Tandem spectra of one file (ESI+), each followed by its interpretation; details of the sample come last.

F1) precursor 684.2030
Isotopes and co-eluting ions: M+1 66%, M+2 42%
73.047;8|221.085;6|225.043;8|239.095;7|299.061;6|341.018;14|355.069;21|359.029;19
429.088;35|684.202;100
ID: Reads as siloxane background ion. Observed at 22.4 min. CE 21.

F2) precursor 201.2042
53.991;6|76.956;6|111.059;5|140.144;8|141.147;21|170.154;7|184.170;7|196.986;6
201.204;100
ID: The ion is C12H26NO+. The selected precursor is its M+1 isotope peak. Observed at 22.5 min. CE 21.

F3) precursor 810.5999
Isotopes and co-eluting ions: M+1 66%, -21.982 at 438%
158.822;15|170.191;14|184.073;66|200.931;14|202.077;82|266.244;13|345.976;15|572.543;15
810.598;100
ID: Likely the lipid PC 36:1 (C44H86NO8P, [M+Na]+). Another ion of the same compound would help confirm this. Observed at 22.4 min. CE 21.

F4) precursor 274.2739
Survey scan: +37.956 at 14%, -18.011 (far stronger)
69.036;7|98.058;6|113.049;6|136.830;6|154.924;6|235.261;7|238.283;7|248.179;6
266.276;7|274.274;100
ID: Tentative composition C16H36NO2+. Observed at 22.4 min. CE 21.

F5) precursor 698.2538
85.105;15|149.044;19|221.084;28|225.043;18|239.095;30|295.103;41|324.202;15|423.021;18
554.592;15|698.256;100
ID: Reads as siloxane background ion. This scan alone may not settle the call. Observed at 22.4 min. CE 21.

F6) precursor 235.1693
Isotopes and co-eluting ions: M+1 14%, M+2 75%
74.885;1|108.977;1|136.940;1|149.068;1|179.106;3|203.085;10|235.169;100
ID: Tentative composition C15H23O2+. This scan alone may not settle the call. Observed at 22.5 min. CE 21.

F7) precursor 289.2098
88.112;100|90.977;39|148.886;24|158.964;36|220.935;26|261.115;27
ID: Reads as inorganic or metal-containing ion. The spectrum may be mixed. Observed at 22.4 min. CE 21.

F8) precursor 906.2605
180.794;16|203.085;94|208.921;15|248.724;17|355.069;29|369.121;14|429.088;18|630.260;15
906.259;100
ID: Reads as siloxane background ion. Observed at 22.4 min. CE 21.

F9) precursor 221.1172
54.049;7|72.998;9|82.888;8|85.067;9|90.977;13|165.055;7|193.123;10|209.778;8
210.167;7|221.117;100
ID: Tentative composition C13H17O3+. This scan alone may not settle the call. Observed at 22.4 min. CE 21.

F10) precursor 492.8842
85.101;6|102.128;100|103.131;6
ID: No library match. No confident formula. The spectrum may be mixed. Observed at 22.5 min. CE 21.

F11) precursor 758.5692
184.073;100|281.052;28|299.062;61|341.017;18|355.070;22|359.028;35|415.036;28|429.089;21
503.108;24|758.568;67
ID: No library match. No confident formula. The spectrum may be mixed. Observed at 22.5 min. CE 21.

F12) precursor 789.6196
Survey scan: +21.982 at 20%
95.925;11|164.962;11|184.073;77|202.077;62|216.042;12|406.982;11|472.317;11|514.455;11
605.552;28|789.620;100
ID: Likely the lipid PC 36:1 (C44H86NO8P, [M+H]+). The selected precursor is its M+1 isotope peak. Observed at 22.5 min. CE 21.

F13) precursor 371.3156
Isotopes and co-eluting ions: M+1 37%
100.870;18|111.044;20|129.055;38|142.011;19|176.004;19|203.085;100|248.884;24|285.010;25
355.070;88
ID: Reads as siloxane background ion. This scan alone may not settle the call. Observed at 22.4 min. CE 21.

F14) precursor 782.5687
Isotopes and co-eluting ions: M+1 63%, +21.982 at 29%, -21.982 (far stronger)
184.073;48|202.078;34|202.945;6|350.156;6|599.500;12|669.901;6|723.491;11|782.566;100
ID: Tentative composition C42H82NNaO8P+. Another ion of the same compound would help confirm this. Observed at 22.3 min. CE 21.

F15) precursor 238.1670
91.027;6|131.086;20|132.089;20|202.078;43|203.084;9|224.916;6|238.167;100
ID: The ion is C18H21+. The selected precursor is its M+1 isotope peak. Observed at 22.5 min. CE 21.

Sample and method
Source: Homo sapiens; human cytomegalovirus
Instrument: Thermo Orbitrap Exploris 240
Sample: material: cultured primary fibroblast cells; dose: 100 ug/mL; treatment: HCMV infection with phosphonoacetic acid; time: 72 hours post infection; strain: primary human foreskin fibroblasts (HFF); method: positive mode, reversed phase C18
Study: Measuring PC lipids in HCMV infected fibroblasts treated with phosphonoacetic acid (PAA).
